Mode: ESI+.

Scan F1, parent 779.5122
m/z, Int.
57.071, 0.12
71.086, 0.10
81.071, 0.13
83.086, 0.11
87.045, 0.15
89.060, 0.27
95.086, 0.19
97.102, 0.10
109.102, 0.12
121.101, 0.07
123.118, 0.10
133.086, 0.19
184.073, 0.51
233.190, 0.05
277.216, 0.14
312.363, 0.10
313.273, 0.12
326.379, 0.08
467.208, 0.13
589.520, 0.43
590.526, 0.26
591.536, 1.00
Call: Low-mass fragments fit 133.086 C6H13O3+, 123.118 C9H15+, 121.101 C9H13+, 109.102 C8H13+, 97.102 C7H13+, 95.086 C7H11+, 89.060 C4H9O2+, 87.045 C4H7O2+, 83.086 C6H11+, 81.071 C6H9+, 71.086 C5H11+. Eluted at 16.7 min.

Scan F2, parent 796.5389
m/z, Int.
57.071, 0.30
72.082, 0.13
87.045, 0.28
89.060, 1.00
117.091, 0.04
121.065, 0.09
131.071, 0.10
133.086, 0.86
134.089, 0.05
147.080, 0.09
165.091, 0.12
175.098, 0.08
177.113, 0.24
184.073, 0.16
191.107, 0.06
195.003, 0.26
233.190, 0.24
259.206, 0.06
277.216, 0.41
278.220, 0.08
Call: Low-mass fragments fit 133.086 C6H13O3+, 131.071 C6H11O3+, 121.065 C8H9O+, 89.060 C4H9O2+, 87.045 C4H7O2+, 72.082 C4H10N+. Eluted at 16.7 min.

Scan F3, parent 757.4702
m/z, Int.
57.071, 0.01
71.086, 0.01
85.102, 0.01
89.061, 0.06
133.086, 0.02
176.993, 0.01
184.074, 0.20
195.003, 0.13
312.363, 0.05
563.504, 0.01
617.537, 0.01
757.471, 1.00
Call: Low-mass fragments fit 133.086 C6H13O3+, 89.061 C4H9O2+. Eluted at 16.7 min.

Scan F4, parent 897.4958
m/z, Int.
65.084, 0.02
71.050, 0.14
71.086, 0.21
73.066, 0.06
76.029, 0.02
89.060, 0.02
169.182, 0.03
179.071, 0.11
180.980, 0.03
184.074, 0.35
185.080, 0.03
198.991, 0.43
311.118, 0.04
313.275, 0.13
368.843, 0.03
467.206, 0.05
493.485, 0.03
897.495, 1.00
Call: Low-mass fragments fit 89.060 C4H9O2+, 73.066 C4H9O+, 71.086 C5H11+. Eluted at 16.7 min.

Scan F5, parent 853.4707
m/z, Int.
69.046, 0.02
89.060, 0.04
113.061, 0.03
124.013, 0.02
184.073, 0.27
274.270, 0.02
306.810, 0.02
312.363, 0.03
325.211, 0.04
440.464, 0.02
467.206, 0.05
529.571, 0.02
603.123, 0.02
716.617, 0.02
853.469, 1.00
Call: Low-mass fragments fit 113.061 C6H9O2+, 89.060 C4H9O2+, 69.046 C3H5N2+. Eluted at 16.8 min.

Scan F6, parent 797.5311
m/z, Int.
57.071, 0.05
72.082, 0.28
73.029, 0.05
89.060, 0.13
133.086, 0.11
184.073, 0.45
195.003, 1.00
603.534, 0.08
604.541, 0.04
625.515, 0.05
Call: Low-mass fragments fit 89.060 C4H9O2+, 73.029 C3H5O2+, 72.082 C4H10N+. Eluted at 16.8 min.

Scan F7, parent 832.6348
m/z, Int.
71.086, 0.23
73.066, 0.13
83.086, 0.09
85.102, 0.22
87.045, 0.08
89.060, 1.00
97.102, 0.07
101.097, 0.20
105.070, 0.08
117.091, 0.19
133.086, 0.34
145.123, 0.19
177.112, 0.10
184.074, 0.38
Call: Low-mass fragments fit 145.123 C8H17O2+, 133.086 C6H13O3+, 117.091 C6H13O2+, 105.070 C8H9+, 101.097 C6H13O+, 97.102 C7H13+, 89.060 C4H9O2+, 87.045 C4H7O2+, 85.102 C6H13+, 83.086 C6H11+, 73.066 C4H9O+, 71.086 C5H11+. Eluted at 16.9 min.

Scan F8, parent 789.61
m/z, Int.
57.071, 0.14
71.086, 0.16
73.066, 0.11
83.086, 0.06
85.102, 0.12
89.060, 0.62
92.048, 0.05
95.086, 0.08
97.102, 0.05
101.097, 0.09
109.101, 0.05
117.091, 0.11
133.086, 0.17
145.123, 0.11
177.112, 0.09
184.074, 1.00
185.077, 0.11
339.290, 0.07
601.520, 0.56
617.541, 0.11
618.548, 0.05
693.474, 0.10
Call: Low-mass fragments fit 145.123 C8H17O2+, 133.086 C6H13O3+, 117.091 C6H13O2+, 101.097 C6H13O+, 97.102 C7H13+, 95.086 C7H11+, 89.060 C4H9O2+, 85.102 C6H13+, 83.086 C6H11+, 73.066 C4H9O+, 71.086 C5H11+, 57.071 C4H9+. Eluted at 16.9 min.

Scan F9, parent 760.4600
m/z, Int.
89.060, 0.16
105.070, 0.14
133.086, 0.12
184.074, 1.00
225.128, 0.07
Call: Low-mass fragments fit 133.086 C6H13O3+, 105.070 C8H9+, 89.060 C4H9O2+. Eluted at 16.9 min.

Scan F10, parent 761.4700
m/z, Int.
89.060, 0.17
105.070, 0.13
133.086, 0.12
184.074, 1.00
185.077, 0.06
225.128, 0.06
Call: Low-mass fragments fit 133.086 C6H13O3+, 105.070 C8H9+, 89.060 C4H9O2+. Eluted at 16.9 min.

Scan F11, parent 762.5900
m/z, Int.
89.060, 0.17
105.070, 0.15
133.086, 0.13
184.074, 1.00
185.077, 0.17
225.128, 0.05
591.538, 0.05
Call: Low-mass fragments fit 133.086 C6H13O3+, 105.070 C8H9+, 89.060 C4H9O2+. Eluted at 16.9 min.

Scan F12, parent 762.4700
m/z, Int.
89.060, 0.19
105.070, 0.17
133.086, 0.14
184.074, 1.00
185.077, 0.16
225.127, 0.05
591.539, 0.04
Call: Low-mass fragments fit 133.086 C6H13O3+, 105.070 C8H9+, 89.060 C4H9O2+. Eluted at 17.0 min.

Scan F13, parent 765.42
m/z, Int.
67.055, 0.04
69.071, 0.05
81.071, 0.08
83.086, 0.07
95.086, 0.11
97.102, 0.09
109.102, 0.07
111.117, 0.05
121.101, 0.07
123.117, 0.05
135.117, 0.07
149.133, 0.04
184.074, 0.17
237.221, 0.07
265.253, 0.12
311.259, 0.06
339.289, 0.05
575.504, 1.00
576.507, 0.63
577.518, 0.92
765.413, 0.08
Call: Low-mass fragments fit 135.117 C10H15+, 123.117 C9H15+, 121.101 C9H13+, 109.102 C8H13+, 97.102 C7H13+, 95.086 C7H11+, 83.086 C6H11+, 81.071 C6H9+, 69.071 C5H9+. Eluted at 17.0 min.

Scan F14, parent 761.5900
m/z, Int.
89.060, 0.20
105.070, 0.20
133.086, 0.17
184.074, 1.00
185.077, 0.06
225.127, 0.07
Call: Low-mass fragments fit 133.086 C6H13O3+, 105.070 C8H9+, 89.060 C4H9O2+. Eluted at 17.0 min.

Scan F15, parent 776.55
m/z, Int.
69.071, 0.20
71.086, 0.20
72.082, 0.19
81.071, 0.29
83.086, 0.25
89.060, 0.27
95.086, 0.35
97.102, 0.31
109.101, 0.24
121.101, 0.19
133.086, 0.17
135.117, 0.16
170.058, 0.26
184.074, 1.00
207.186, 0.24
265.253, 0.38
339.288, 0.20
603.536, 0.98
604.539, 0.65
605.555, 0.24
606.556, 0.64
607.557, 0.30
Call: Low-mass fragments fit 135.117 C10H15+, 133.086 C6H13O3+, 121.101 C9H13+, 109.101 C8H13+, 97.102 C7H13+, 95.086 C7H11+, 89.060 C4H9O2+, 83.086 C6H11+, 81.071 C6H9+, 71.086 C5H11+, 69.071 C5H9+. Eluted at 17.0 min.

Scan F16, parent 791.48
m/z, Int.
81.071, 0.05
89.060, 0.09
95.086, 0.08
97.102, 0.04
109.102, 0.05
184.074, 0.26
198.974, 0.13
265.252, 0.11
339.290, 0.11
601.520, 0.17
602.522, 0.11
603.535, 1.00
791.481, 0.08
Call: Low-mass fragments fit 95.086 C7H11+, 89.060 C4H9O2+, 81.071 C6H9+. Eluted at 17.1 min.

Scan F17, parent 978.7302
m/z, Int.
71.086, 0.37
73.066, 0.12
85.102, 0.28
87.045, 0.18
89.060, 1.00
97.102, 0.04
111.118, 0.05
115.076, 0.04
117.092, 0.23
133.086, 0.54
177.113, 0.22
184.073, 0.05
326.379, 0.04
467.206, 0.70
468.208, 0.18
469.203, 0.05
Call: Low-mass fragments fit 133.086 C6H13O3+, 117.092 C6H13O2+, 111.118 C8H15+, 89.060 C4H9O2+, 87.045 C4H7O2+, 85.102 C6H13+, 73.066 C4H9O+, 71.086 C5H11+. Eluted at 17.1 min.

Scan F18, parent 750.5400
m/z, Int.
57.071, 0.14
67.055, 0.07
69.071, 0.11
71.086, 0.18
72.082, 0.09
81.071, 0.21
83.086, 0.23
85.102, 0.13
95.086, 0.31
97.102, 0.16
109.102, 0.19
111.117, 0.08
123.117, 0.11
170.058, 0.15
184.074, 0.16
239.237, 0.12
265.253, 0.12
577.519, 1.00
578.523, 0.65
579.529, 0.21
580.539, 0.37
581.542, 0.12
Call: Low-mass fragments fit 123.117 C9H15+, 111.117 C8H15+, 109.102 C8H13+, 97.102 C7H13+, 95.086 C7H11+, 85.102 C6H13+, 83.086 C6H11+, 81.071 C6H9+, 72.082 C4H10N+, 71.086 C5H11+, 69.071 C5H9+, 67.055 C5H7+. Eluted at 17.1 min.

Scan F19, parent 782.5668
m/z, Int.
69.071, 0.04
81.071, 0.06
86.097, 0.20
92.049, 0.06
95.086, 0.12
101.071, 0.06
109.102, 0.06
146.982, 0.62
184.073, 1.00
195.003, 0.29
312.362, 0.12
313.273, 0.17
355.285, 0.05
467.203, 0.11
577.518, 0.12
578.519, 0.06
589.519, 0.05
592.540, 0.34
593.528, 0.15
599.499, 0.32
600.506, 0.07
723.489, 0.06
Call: Low-mass fragments fit 109.102 C8H13+, 101.071 C4H9N2O+, 95.086 C7H11+, 92.049 C6H6N+, 86.097 C5H12N+, 81.071 C6H9+. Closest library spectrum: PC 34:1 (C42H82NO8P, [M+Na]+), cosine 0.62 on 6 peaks; too weak to name it. Eluted at 17.1 min.

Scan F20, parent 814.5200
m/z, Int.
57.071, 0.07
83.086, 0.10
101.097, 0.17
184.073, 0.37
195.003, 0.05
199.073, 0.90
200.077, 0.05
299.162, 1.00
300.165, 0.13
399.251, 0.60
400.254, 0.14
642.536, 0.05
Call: Low-mass fragments fit 101.097 C6H13O+, 83.086 C6H11+, 57.071 C4H9+. Eluted at 17.2 min.

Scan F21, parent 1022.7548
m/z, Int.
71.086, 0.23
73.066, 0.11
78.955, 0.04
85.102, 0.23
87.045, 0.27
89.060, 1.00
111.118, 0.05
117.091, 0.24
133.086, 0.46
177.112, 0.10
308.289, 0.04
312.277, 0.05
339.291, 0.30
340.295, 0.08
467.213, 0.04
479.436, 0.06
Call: Low-mass fragments fit 117.091 C6H13O2+, 89.060 C4H9O2+, 87.045 C4H7O2+, 85.102 C6H13+, 73.066 C4H9O+, 71.086 C5H11+. Eluted at 17.2 min.

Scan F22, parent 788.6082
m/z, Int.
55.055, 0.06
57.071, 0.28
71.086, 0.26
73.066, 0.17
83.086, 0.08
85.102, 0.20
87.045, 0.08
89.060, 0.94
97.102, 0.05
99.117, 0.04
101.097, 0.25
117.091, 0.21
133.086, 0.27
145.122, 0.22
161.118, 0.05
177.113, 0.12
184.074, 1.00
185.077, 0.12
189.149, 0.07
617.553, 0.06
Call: Low-mass fragments fit 133.086 C6H13O3+, 117.091 C6H13O2+, 101.097 C6H13O+, 97.102 C7H13+, 89.060 C4H9O2+, 87.045 C4H7O2+, 85.102 C6H13+, 83.086 C6H11+, 73.066 C4H9O+, 71.086 C5H11+. Eluted at 17.3 min.

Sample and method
Sample origin: Nostoc punctiforme
Instrument: Q Exactive
Study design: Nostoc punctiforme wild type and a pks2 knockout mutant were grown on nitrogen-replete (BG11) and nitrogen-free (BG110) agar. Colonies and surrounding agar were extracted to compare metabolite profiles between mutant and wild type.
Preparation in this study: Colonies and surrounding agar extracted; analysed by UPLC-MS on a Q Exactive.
Run details: genotype: wild type; strain: ATCC 29133 (PCC 73102)
Project: Nostoc punctiforme ATCC 29133
Repository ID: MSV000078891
